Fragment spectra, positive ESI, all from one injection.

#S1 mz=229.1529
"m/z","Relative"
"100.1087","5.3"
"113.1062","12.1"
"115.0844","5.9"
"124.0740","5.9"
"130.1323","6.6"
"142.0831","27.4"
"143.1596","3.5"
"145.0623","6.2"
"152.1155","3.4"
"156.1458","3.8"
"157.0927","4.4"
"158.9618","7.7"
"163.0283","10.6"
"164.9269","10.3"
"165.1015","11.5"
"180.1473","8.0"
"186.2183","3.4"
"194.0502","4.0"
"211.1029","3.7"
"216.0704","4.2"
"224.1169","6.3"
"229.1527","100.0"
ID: Best ion formula, uncertain: C11H21N2O3+. A better scan would help confirm this. tR 356 s. Collision energy 16.

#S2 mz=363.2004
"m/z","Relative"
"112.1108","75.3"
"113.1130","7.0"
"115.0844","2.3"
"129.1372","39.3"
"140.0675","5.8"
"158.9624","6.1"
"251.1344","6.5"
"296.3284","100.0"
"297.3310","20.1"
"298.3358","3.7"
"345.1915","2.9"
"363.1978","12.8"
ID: Best ion formula, uncertain: C21H28N2NaO2+. Another ion of the same compound would help confirm this. The spectrum may be mixed. tR 358 s. Collision energy 27.

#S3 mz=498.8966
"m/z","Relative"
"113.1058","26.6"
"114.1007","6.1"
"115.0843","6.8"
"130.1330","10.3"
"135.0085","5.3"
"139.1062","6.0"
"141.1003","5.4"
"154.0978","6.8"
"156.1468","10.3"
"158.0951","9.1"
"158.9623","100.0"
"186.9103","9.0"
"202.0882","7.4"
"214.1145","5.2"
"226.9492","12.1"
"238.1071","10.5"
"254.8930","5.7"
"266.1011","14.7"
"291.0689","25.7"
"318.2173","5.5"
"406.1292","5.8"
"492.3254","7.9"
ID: Low-mass fragments fit 158.0951 C11H12N+, 130.1330 C6H16N3+, 113.1058 C6H13N2+. No formula scored well. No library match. tR 371 s. Collision energy 37.

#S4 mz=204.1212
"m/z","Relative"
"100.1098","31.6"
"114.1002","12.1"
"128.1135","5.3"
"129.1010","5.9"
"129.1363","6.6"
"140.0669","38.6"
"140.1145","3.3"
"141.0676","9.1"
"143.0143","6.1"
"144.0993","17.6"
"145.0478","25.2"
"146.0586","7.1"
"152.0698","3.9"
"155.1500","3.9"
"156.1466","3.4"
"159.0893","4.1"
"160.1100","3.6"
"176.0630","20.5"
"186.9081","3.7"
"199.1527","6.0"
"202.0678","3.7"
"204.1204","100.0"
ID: Best ion formula, uncertain: C9H18NO4+. tR 380 s. Collision energy 14.

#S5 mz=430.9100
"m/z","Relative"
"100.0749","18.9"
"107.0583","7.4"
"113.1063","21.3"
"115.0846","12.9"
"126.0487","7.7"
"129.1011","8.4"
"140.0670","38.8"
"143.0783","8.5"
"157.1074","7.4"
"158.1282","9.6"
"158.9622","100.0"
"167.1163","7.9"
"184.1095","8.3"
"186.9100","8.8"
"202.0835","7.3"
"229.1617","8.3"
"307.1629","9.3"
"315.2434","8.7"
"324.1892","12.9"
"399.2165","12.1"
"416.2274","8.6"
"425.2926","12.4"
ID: Low-mass fragments fit 113.1063 C6H13N2+. No formula scored well. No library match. tR 357 s. Collision energy 32.

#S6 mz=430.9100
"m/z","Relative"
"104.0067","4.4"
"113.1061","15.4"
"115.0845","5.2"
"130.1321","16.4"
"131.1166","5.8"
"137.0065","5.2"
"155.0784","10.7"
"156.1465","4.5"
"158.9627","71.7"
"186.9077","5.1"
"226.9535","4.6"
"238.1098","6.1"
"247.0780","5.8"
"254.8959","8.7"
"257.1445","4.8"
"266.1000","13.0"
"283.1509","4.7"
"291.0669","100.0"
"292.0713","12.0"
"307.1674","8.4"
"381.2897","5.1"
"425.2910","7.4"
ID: Low-mass fragments fit 130.1321 C6H16N3+, 113.1061 C6H13N2+. No formula scored well. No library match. tR 376 s. Collision energy 32.

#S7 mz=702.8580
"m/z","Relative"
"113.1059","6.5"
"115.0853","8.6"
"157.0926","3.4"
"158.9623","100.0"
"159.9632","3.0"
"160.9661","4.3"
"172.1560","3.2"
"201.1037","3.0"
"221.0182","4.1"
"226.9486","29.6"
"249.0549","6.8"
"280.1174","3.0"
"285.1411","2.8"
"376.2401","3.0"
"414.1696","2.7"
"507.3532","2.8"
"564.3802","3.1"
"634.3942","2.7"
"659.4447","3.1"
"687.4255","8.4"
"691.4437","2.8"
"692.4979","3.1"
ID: Low-mass fragments fit 115.0853 C5H11N2O+, 113.1059 C6H13N2+. No formula scored well. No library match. tR 370 s. Collision energy 54.

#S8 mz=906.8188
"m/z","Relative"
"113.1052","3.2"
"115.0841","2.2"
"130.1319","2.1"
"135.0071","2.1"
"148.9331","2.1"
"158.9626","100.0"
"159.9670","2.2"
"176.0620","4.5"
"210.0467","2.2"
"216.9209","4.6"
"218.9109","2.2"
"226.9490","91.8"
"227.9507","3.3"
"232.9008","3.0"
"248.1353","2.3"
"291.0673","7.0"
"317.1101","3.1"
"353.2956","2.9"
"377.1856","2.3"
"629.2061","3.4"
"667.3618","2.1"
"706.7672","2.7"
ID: Probably not a sample metabolite as such: salt cluster ion, C13H9O22F6Na12+. Confidence 0.84. tR 371 s. Collision energy 70.

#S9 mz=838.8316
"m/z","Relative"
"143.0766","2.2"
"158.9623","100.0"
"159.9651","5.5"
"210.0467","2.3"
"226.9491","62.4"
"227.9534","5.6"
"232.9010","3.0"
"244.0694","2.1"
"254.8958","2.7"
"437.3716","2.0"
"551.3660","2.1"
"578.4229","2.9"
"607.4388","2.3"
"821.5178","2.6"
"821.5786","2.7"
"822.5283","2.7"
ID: Probably not a sample metabolite as such: salt cluster ion, C12O12F18Na7+. Confidence 0.85. tR 362 s. Collision energy 65.

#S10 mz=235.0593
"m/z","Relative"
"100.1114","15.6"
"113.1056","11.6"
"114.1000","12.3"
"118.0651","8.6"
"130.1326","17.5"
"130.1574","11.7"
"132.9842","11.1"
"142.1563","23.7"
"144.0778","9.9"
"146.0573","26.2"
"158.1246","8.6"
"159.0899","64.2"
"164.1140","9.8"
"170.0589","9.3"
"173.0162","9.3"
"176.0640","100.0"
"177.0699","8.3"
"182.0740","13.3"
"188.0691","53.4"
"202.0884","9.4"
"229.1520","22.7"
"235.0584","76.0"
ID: No formula scored well. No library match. tR 377 s. Collision energy 16.

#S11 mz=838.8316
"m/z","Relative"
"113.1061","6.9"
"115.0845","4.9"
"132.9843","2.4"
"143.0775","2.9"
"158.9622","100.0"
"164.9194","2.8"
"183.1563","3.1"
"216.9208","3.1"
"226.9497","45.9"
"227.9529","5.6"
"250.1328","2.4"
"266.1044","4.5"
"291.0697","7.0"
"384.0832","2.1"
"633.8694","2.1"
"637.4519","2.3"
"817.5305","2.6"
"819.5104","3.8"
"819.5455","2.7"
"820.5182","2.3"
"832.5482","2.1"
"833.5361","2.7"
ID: Probably not a sample metabolite as such: salt cluster ion, C12O12F18Na7+. Confidence 0.74. tR 380 s. Collision energy 65.

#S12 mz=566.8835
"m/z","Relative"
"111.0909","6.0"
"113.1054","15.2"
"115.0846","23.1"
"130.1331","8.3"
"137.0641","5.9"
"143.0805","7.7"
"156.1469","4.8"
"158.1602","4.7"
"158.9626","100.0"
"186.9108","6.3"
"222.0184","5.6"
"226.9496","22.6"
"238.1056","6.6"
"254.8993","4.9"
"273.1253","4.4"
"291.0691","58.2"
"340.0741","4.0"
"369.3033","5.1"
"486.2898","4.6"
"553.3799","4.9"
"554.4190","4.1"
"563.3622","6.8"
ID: Low-mass fragments fit 130.1331 C6H16N3+, 111.0909 C6H11N2+. No formula scored well. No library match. tR 372 s. Collision energy 43.

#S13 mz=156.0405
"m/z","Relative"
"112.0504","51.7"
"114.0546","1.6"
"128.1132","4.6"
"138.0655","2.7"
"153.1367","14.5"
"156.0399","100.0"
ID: Best ion formula, uncertain: C3H11NO4P+. Confidence 0.64. tR 356 s. Collision energy 10.

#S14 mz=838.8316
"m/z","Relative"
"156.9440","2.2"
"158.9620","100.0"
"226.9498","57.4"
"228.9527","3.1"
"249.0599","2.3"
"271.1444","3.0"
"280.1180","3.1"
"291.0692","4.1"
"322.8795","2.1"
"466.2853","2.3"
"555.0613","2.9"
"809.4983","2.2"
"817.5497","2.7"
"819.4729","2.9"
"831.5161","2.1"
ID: Probably not a sample metabolite as such: salt cluster ion, C12O12F18Na7+. A better scan would help confirm this. Confidence 0.83. tR 370 s. Collision energy 65.

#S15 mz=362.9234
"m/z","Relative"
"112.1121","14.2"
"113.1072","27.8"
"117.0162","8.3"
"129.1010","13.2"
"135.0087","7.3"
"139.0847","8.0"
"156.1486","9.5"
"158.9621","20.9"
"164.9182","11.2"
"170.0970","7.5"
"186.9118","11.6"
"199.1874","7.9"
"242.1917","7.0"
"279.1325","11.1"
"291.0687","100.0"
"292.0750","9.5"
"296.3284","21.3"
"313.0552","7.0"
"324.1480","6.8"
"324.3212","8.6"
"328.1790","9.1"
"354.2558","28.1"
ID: Low-mass fragments fit 113.1072 C6H13N2+, 112.1121 C7H14N+. No formula scored well. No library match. tR 376 s. Collision energy 27.

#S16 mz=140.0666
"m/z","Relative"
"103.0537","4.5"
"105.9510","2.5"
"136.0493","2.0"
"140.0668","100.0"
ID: Best ion formula, uncertain: C5H11NNaO2+. Another ion of the same compound would help confirm this. tR 366 s. Collision energy 9.

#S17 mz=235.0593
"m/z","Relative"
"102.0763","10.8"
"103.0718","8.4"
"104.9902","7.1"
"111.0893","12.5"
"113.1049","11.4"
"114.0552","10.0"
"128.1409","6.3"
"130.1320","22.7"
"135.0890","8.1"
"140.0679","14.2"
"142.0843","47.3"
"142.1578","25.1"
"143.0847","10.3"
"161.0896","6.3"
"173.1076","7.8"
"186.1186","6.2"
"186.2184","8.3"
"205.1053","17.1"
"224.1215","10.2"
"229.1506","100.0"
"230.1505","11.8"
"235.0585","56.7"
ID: No formula scored well. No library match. tR 357 s. Collision energy 16.

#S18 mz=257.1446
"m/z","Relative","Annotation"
"140.0663","100.0","C5H11NNaO2+"
"141.0689","6.2",""
ID: Best ion formula, uncertain: C10H22N2NaO4+. A better scan would help confirm this. Confidence 0.83. tR 360 s. Collision energy 18.

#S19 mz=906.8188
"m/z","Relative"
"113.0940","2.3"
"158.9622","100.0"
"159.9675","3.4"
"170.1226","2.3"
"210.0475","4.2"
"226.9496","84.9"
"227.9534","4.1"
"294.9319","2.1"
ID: Probably not a sample metabolite as such: salt cluster ion, C13H9O22F6Na12+. Confidence 0.84. tR 363 s. Collision energy 70.

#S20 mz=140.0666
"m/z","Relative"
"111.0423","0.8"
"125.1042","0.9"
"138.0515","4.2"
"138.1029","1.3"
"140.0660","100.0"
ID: Best ion formula, uncertain: C5H11NNaO2+. Another ion of the same compound would help confirm this. tR 376 s. Collision energy 9.

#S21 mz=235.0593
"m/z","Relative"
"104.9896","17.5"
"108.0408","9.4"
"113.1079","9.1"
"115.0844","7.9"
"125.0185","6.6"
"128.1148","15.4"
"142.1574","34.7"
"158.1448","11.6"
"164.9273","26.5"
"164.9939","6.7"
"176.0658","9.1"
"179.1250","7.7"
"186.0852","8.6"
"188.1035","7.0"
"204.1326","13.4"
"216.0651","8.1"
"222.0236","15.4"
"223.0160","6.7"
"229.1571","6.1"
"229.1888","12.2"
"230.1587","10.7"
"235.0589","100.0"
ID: No formula scored well. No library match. tR 368 s. Collision energy 16.

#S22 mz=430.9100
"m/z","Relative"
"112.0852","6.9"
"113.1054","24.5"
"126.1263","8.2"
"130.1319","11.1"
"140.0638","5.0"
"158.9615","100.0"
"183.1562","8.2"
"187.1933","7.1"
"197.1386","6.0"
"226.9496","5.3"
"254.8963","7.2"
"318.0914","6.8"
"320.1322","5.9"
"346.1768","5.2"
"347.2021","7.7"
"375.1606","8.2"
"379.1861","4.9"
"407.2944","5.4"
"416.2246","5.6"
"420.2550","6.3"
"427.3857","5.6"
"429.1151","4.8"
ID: Low-mass fragments fit 130.1319 C6H16N3+, 126.1263 C8H16N+, 112.0852 C5H10N3+. No formula scored well. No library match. tR 367 s. Collision energy 32.

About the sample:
Source: Homo sapiens
Instrument: Agilent 6550 QTOF
Sample: material: follicular fluid; method: HILIC positive mode; clinical group: unexplained infertility; sample source: Follicular fluid; fertility status: UI
Study: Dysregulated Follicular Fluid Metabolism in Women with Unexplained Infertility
